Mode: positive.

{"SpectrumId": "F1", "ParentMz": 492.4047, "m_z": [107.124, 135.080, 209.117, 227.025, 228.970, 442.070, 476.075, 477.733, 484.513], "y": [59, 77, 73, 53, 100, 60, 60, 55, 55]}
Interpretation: Best ion formula, uncertain: C30H54NO4+. A better scan would help confirm this. Some main peaks are unassigned, so the spectrum may be mixed. Retention time: 8.5 min. Energy setting: 23.

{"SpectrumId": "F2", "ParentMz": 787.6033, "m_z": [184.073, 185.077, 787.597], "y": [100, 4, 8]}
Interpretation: Composition C44H85NO8P+; not identified further. The selected precursor is its M+1 isotope peak. Confidence 0.95. The spectrum may be mixed. Retention time: 8.5 min. Energy setting: 23.

{"SpectrumId": "F3", "ParentMz": 772.6205, "m_z": [184.073, 185.077, 631.565, 772.620], "y": [100, 2, 1, 26], "assignment": ["C5H15NO4P+", "", "", "precursor"]}
Interpretation: C44H87NO7P+; most likely C44H86NO7P as [M+H]+. No structure assigned. Class: Glycerophospholipids. Confidence 0.86. Retention time: 8.4 min. Energy setting: 23.

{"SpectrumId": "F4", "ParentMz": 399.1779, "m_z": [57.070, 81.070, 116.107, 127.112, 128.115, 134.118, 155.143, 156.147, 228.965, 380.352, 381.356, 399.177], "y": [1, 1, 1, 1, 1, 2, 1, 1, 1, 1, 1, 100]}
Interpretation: Best ion formula, uncertain: C21H28NaO6+. Another ion of the same compound would help confirm this. Retention time: 8.3 min. Energy setting: 23.

{"SpectrumId": "F5", "ParentMz": 663.4534, "m_z": [380.352, 381.356, 495.265, 551.328, 552.331, 607.390, 608.393, 663.453], "y": [4, 3, 23, 82, 2, 100, 2, 35], "assignment": ["", "", "C30H40O4P+", "C34H48O4P+", "", "C38H56O4P+", "", "precursor"]}
Interpretation: [M+H]+ of C42H63O4P, probably Tris(2,4-di-tert-butylphenyl)phosphate, CC(C)(C)c1ccc(OP(=O)(Oc2ccc(C(C)(C)C)cc2C(C)(C)C)Oc2ccc(C(C)(C)C)cc2C(C)(C)C)c(C(C)(C)C)c1. Confidence 0.78. Retention time: 8.3 min. Energy setting: 23.
Candidates for C42H63O4P [M+H]+, with the chance of each: Tris(2,4-di-tert-butylphenyl)phosphate, CC(C)(C)c1ccc(OP(=O)(Oc2ccc(C(C)(C)C)cc2C(C)(C)C)Oc2ccc(C(C)(C)C)cc2C(C)(C)C)c(C(C)(C)C)c1: 78% | not listed: 22%

{"SpectrumId": "F6", "ParentMz": 413.2662, "m_z": [139.937, 189.015, 301.141, 360.768, 413.266], "y": [1, 1, 9, 1, 100], "assignment": ["", "C8H6NaO4+", "C16H22NaO4+", "", "precursor"]}
Interpretation: [M+Na]+ of C24H38O4; a weak lead is Diisooctyl phthalate, CC(C)CCCCCOC(=O)c1ccccc1C(=O)OCCCCCC(C)C or something close to it. Class: Benzene and substituted derivatives. Confidence 0.52. Retention time: 8.5 min. Energy setting: 23.
Candidates for C24H38O4 [M+Na]+, with the chance of each: Dioctyl Phthalate, CCCCCCCCOC(=O)c1ccccc1C(=O)OCCCCCCCC: 30% | Diisooctyl phthalate, CC(C)CCCCCOC(=O)c1ccccc1C(=O)OCCCCCC(C)C: 17% | CCCCCCC(C)OC(=O)c1ccccc1C(=O)OC(C)CCCCCC: 4% | not listed: 49%

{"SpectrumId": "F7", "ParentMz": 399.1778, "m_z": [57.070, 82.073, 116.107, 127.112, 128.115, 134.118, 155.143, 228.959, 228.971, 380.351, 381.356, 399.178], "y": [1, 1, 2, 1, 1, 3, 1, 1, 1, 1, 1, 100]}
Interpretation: Best ion formula, uncertain: C21H28NaO6+. Another ion of the same compound would help confirm this. Retention time: 8.5 min. Energy setting: 23.

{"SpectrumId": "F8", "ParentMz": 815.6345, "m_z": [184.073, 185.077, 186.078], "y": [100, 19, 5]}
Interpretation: Likely the lipid PC 38:2 (C46H88NO8P, [M+H]+). The selected precursor is its M+1 isotope peak. Confidence 0.88. The spectrum may be mixed. Retention time: 8.4 min. Energy setting: 23.

{"SpectrumId": "F9", "ParentMz": 413.2663, "m_z": [95.128, 125.845, 171.006, 238.835, 294.964, 301.141, 413.266], "y": [1, 1, 1, 1, 1, 10, 100], "assignment": ["", "", "", "", "", "C16H22NaO4+", "precursor"]}
Interpretation: [M+Na]+ of C24H38O4; a weak lead is Dioctyl Phthalate, CCCCCCCCOC(=O)c1ccccc1C(=O)OCCCCCCCC or something close to it. Confidence 0.52. Retention time: 8.3 min. Energy setting: 23.
Candidates for C24H38O4 [M+Na]+, with the chance of each: Dioctyl Phthalate, CCCCCCCCOC(=O)c1ccccc1C(=O)OCCCCCCCC: 52% | Diisooctyl phthalate, CC(C)CCCCCOC(=O)c1ccccc1C(=O)OCCCCCC(C)C: 8% | not listed: 40%

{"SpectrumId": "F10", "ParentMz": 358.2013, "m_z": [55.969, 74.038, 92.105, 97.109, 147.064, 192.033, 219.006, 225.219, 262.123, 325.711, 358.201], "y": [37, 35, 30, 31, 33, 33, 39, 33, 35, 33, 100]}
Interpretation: Best ion formula, uncertain: C21H28NO4+. A better scan would help confirm this. Retention time: 8.4 min. Energy setting: 23.

{"SpectrumId": "F11", "ParentMz": 786.6000, "m_z": [184.073, 786.599], "y": [100, 21], "assignment": ["C5H15NO4P+", "precursor"]}
Interpretation: Composition C44H85NO8P+; not identified further. Class: Glycerophospholipids. A better scan would help confirm this. Confidence 0.95. Retention time: 8.5 min. Energy setting: 23.

{"SpectrumId": "F12", "ParentMz": 586.5041, "m_z": [76.905, 89.060, 90.009, 133.086, 177.113, 228.961, 228.973, 358.333, 397.332, 425.363], "y": [26, 48, 25, 23, 33, 37, 36, 23, 85, 100], "assignment": ["", "", "", "", "", "", "", "", "C24H45O4+", "C26H49O4+"]}
Interpretation: Best ion formula, uncertain: C34H68NO6+. Retention time: 8.5 min. Energy setting: 23.

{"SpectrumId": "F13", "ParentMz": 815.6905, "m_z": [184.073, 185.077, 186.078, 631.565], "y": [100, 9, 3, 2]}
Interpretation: Likely the lipid SM 42:2;O2 (C47H93N2O6P, [M+H]+). The selected precursor is its M+2 isotope peak. Confidence 0.78. Retention time: 8.5 min. Energy setting: 23.

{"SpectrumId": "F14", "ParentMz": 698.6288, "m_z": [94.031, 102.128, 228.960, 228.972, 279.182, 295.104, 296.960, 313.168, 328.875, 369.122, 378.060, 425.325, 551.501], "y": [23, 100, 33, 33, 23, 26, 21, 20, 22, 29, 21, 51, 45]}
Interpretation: Best ion formula, uncertain: C42H84NO6+. Retention time: 8.5 min. Energy setting: 23.

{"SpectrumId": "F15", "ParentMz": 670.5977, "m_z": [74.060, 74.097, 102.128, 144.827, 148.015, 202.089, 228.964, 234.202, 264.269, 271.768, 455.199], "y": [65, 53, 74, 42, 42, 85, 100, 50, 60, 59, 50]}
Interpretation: Composition C40H80NO6+; not identified further. A better scan would help confirm this. Retention time: 8.3 min. Energy setting: 23.

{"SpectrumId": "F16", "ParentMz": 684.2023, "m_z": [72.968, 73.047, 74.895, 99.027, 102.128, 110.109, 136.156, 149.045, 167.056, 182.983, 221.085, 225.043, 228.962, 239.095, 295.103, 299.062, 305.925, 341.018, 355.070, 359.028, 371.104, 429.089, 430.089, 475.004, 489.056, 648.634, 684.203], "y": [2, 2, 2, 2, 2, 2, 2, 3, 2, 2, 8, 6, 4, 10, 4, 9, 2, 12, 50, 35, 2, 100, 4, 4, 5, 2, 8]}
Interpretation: Likely siloxane background ion. Confidence 0.95. The spectrum may be mixed. Retention time: 8.4 min. Energy setting: 23.

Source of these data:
Species: Homo sapiens
MS platform: Thermo Orbitrap Exploris 240
Time: 24 hours post infection
Material: cultured fibroblast cells
Strain: HFF-hTERT fibroblasts
Treatment: HCMV infection (TB40/E-GFP)
Dataset: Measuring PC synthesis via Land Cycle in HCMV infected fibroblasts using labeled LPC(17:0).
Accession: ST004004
